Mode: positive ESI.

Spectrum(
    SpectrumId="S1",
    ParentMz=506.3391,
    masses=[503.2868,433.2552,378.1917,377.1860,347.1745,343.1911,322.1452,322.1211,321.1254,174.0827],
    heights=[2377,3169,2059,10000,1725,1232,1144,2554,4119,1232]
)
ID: Best ion formula, uncertain: C29H49NO4P+. Another ion of the same compound would help confirm this. Retention time: 596 s.

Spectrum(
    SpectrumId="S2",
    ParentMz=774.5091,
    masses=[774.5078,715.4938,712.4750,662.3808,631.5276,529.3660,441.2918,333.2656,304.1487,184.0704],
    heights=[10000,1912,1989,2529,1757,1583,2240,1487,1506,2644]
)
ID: Best ion formula, uncertain: C44H73NO8P+. (p = 0.57). Retention time: 611 s.
Fragment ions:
333.2656 C18H37O5+
529.3660 C29H54O6P+
631.5276 C40H71O5+ (loss of C4H2NO3P)
662.3808 C36H57NO8P+ (loss of C8H16)

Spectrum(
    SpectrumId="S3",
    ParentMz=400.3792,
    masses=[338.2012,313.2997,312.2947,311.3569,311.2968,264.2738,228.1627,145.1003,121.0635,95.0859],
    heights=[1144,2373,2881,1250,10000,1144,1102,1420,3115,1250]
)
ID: Best ion formula, uncertain: C24H50NO3+. A better scan would help confirm this. (p = 0.89). Retention time: 498 s.
Fragment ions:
95.0859 C7H11+
121.0635 C8H9O+
145.1003 C11H13+
311.2968 C20H39O2+ (loss of C4H11NO)

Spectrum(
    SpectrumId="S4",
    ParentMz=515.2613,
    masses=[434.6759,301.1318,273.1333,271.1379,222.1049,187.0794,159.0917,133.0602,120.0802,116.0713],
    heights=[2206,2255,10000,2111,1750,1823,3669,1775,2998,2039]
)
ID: Fragments with one fitting formula: 116.0713 C5H10NO2+. Retention time: 209 s.

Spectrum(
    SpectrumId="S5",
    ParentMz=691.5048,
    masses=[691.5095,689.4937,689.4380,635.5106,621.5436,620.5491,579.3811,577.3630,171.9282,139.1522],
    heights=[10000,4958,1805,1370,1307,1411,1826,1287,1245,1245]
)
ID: No annotation. Retention time: 734 s.

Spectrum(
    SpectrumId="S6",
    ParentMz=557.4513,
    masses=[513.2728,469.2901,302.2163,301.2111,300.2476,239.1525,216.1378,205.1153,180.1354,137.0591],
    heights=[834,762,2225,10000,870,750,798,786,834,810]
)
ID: No confident match or formula. Retention time: 538 s.

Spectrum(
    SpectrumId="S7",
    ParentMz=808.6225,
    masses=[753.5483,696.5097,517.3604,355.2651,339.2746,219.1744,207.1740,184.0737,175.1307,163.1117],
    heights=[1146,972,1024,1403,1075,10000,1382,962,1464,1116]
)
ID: Best ion formula, uncertain: C45H88NNaO7P+. Another ion of the same compound would help confirm this. (p = 0.57). Retention time: 614 s.
Fragment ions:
163.1117 C11H15O+
207.1740 C14H23O+
219.1744 C15H23O+
355.2651 C24H35O2+
517.3604 C26H55NaO6P+

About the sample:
Organism listed for the study: Homo sapiens
Acquired on: maXis
Preparation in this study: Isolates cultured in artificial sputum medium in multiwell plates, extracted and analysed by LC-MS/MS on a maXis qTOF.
Material: culture
Medium: artificial sputum medium
Project: CF Strains ASM Media
Accession: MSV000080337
